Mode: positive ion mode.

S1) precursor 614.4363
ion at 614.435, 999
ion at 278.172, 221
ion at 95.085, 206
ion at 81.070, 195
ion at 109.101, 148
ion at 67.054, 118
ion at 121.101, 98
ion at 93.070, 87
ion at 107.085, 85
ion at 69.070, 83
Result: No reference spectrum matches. Tentative formulas, best first: C32H60N3O8+, score 0.47. Low-mass fragments fit 109.101 C8H13+, 107.085 C8H11+, 95.085 C7H11+, 93.070 C7H9+, 81.070 C6H9+, 69.070 C5H9+, 67.054 C5H7+. It comes off at 9.4 min.

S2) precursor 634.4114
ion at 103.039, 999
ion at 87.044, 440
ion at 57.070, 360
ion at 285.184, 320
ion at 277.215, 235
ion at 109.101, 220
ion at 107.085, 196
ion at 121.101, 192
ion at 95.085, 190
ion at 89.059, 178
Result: Ion C32H60NO11+, likely [M+NH4]+ of C32H56O11; structure open. This scan alone may not settle the call. Estimated probability 0.74. It comes off at 6.7 min.
Peaks:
  57.070 C4H9+
  87.044 C4H7O2+
  89.059 C4H9O2+
  95.085 C7H11+
  103.039 C4H7O3+
  107.085 C8H11+
  109.101 C8H13+
  277.215 C18H29O2+
  285.184 C19H25O2+
Chance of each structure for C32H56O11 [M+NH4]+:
  CC(C)(C)CC(C)(C)c1ccc(OCCOCCOCCOCCOCCOCCOCCOCCOCC(=O)O)cc1 (in silico) 0.06
  CCCCCCCCc1ccccc1OCCOCCOCCOCCOCCOCCOCCOCCOCC(=O)O 0.04
  something else 0.90

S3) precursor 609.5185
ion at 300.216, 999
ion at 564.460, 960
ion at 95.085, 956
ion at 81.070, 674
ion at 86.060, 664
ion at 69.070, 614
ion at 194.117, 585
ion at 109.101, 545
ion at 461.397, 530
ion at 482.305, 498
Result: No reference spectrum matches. Tentative formulas, best first: C36H69N2O5+, score 0.53. If C36H69N2O5+: main product ions: 564.460 C34H62NO5+, 461.397 C30H53O3+, 300.216 C16H30NO4+, 194.117 C11H16NO2+, 109.101 C8H13+, 95.085 C7H11+, 86.060 C4H8NO+, 81.070 C6H9+, 69.070 C5H9+. Neutral losses: C2H7N to 564.460. It comes off at 9.5 min.

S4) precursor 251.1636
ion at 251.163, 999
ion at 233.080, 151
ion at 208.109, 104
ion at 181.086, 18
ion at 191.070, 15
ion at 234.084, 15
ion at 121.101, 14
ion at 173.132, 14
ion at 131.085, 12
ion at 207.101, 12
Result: Ion formula probably C15H23O3+. It comes off at 6.4 min.

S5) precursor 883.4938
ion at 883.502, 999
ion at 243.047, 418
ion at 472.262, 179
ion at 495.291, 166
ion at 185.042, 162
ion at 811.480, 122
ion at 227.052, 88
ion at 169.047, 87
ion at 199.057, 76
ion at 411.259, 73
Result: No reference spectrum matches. No formula scored well. It comes off at 7.1 min.

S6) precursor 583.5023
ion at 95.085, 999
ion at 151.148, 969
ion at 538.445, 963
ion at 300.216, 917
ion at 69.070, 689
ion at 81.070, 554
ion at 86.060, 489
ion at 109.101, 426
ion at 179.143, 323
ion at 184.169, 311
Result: Ion formula probably C34H67N2O5+. Estimated probability 0.59. It comes off at 9.5 min.
Peaks:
  69.070 C5H9+
  81.070 C6H9+
  86.060 C4H8NO+
  95.085 C7H11+
  109.101 C8H13+
  151.148 C11H19+
  179.143 C12H19O+
  184.169 C11H22NO+
  300.216 C16H30NO4+
  538.445 C32H60NO5+

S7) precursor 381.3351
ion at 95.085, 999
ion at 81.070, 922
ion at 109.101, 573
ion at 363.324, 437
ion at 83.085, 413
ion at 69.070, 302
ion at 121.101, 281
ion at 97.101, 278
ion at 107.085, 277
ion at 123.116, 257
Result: Tentatively the lipid FA 24:2;O (C24H44O3, [M+H]+). Estimated probability 0.52. It comes off at 6.9 min.
Peaks:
  69.070 C5H9+
  81.070 C6H9+
  83.085 C6H11+
  95.085 C7H11+
  97.101 C7H13+
  107.085 C8H11+
  109.101 C8H13+
  363.324 C24H43O2+

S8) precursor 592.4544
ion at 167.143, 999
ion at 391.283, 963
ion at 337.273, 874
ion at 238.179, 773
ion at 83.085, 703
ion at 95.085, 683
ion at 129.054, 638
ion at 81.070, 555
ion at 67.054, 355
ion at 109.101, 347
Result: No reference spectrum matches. Tentative formulas, best first: C35H62NO6+, score 0.86. Top candidate: [M+NH4]+ of C35H58O6. If C35H62NO6+: fragments: 391.283 C24H39O4+, 337.273 C21H37O3+, 238.179 C14H24NO2+, 167.143 C11H19O+, 129.054 C6H9O3+, 109.101 C8H13+, 95.085 C7H11+, 83.085 C6H11+, 81.070 C6H9+, 67.054 C5H7+. It comes off at 9.3 min.

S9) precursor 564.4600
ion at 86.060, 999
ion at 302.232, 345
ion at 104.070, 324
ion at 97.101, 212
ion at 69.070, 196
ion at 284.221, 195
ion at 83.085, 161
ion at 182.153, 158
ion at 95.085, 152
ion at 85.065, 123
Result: Ion formula probably C34H62NO5+. Estimated probability 0.59. It comes off at 9.1 min.
Peaks:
  69.070 C5H9+
  83.085 C6H11+
  85.065 C5H9O+
  86.060 C4H8NO+
  95.085 C7H11+
  97.101 C7H13+
  104.070 C4H10NO2+
  182.153 C11H20NO+
  284.221 C16H30NO3+
  302.232 C16H32NO4+

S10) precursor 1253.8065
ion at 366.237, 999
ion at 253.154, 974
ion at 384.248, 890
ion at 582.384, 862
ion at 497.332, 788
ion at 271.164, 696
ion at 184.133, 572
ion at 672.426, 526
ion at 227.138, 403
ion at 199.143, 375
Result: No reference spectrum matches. No formula scored well. It comes off at 7.1 min.

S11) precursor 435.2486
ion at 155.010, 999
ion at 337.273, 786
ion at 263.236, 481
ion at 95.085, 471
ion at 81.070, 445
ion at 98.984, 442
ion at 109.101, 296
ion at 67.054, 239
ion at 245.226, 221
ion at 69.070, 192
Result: Tentatively the lipid LPA 18:2 (C21H39O7P, [M+H]+). Estimated probability 0.51. It comes off at 7.7 min.
Peaks:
  67.054 C5H7+
  69.070 C5H9+
  81.070 C6H9+
  95.085 C7H11+
  98.984 H4O4P+
  109.101 C8H13+
  155.010 C3H8O5P+
  245.226 C18H29+
  263.236 C18H31O+
  337.273 C21H37O3+

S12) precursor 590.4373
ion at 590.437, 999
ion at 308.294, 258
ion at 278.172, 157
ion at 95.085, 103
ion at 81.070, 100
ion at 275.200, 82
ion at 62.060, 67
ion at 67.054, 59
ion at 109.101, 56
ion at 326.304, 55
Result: Ion formula probably C33H61NNaO6+. This ion alone may not settle the call. Estimated probability 0.81. It comes off at 9.7 min.
Peaks:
  62.060 C2H8NO+
  67.054 C5H7+
  81.070 C6H9+
  95.085 C7H11+
  109.101 C8H13+
  275.200 C18H27O2+
  278.172 C14H25NNaO3+
  308.294 C20H38NO+
  326.304 C20H40NO2+
  590.437 C33H61NNaO6+ precursor

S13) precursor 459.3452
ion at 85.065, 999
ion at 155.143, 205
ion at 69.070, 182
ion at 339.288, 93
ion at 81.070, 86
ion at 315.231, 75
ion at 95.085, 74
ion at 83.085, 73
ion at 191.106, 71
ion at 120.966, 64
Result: Ion C29H47O4+, likely [M+H]+ of C29H46O4; structure open. Estimated probability 0.82. It comes off at 7.6 min.
Peaks:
  69.070 C5H9+
  81.070 C6H9+
  83.085 C6H11+
  85.065 C5H9O+
  95.085 C7H11+
  155.143 C10H19O+
  191.106 C12H15O2+
  315.231 C21H31O2+
  339.288 C21H39O3+

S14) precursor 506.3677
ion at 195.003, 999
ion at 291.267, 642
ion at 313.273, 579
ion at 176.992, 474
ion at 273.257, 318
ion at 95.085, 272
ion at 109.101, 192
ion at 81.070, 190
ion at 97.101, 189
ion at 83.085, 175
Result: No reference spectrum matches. No formula scored well. Low-mass fragments fit 109.101 C8H13+, 97.101 C7H13+, 95.085 C7H11+, 83.085 C6H11+, 81.070 C6H9+. It comes off at 6.5 min.

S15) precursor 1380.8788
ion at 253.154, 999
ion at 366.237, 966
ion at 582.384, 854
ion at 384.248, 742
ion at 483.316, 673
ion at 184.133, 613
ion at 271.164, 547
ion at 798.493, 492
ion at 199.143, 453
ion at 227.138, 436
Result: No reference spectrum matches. No formula scored well. It comes off at 8.4 min.

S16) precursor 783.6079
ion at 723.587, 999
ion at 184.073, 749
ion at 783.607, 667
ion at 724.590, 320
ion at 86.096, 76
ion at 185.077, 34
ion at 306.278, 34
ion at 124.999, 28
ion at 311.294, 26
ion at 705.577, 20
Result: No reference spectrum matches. No formula scored well. Neutral losses: C2H4O2 to 723.587. Low-mass fragments fit 86.096 C5H12N+. It comes off at 8.8 min.

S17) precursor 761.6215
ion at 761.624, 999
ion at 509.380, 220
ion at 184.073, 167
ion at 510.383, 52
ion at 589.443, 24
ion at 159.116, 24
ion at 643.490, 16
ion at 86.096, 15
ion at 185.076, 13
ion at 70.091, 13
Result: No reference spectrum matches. No formula scored well. Low-mass fragments fit 159.116 C12H15+, 86.096 C5H12N+. It comes off at 6.5 min.

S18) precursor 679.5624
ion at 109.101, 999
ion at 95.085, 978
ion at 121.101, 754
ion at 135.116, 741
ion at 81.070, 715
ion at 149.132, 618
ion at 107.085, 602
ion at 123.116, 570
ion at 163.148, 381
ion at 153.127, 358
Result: Ion C45H75O4+, likely [M+H-H2O]+ of C45H76O5; structure open. Estimated probability 0.76. It comes off at 7.3 min.
Peaks:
  81.070 C6H9+
  95.085 C7H11+
  107.085 C8H11+
  109.101 C8H13+
  135.116 C10H15+
  149.132 C11H17+
  153.127 C10H17O+
  163.148 C12H19+

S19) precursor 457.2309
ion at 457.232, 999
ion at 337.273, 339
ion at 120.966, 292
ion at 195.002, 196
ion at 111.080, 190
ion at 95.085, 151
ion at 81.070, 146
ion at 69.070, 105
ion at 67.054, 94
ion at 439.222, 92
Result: Ion formula C21H39NaO7P+; adduct and structure open. Likely class: Glycerophospholipids. Estimated probability 0.94. It comes off at 6.8 min.
Peaks:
  67.054 C5H7+
  69.070 C5H9+
  81.070 C6H9+
  95.085 C7H11+
  111.080 C7H11O+
  195.002 C3H9NaO6P+
  457.232 C21H39NaO7P+ precursor

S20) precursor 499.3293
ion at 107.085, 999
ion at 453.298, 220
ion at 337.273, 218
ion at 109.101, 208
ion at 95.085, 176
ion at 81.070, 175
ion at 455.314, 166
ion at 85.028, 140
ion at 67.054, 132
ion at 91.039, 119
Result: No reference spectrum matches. No formula scored well. Low-mass fragments fit 109.101 C8H13+, 107.085 C8H11+, 95.085 C7H11+, 91.039 C3H7O3+, 85.028 C4H5O2+, 81.070 C6H9+, 67.054 C5H7+. It comes off at 6.1 min.

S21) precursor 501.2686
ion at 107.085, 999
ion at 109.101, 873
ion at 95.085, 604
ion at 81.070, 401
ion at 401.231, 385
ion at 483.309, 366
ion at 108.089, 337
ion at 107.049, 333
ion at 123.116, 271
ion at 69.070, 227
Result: Ion formula probably C25H41O10+. Estimated probability 0.78. It comes off at 6.1 min.
Peaks:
  69.070 C5H9+
  81.070 C6H9+
  95.085 C7H11+
  107.049 C7H7O+
  107.085 C8H11+
  109.101 C8H13+
  401.231 C24H33O5+

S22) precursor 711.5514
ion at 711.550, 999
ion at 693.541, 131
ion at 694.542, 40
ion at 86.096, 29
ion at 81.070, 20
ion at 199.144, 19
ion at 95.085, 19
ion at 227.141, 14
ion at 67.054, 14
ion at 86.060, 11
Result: Ion formula probably C40H75N2O8+. This scan alone may not settle the call. Estimated probability 0.67. It comes off at 8.8 min.
Peaks:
  67.054 C5H7+
  81.070 C6H9+
  86.060 C4H8NO+
  86.096 C5H12N+
  95.085 C7H11+
  199.144 C10H19N2O2+
  693.541 C40H73N2O7+
  711.550 C40H75N2O8+ precursor

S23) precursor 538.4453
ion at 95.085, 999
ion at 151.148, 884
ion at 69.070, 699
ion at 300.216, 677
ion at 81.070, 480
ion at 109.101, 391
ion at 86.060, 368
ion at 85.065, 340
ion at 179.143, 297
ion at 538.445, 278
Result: Ion formula probably C32H60NO5+. This scan alone may not settle the call. Estimated probability 0.81. It comes off at 9.5 min.
Peaks:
  69.070 C5H9+
  81.070 C6H9+
  85.065 C5H9O+
  95.085 C7H11+
  109.101 C8H13+
  151.148 C11H19+
  179.143 C12H19O+
  300.216 C16H30NO4+
  538.445 C32H60NO5+ precursor

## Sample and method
Organism: Alternaria
Instrument: Q Exactive
Preparation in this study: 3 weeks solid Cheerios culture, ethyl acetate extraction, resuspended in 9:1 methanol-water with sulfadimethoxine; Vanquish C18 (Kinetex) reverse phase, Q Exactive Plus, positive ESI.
Extract: ethyl acetate
Method: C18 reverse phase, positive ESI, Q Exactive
Material: fungal culture extract
Time: 3 weeks
Data set: Chemical and Genetic Fungal Diversity
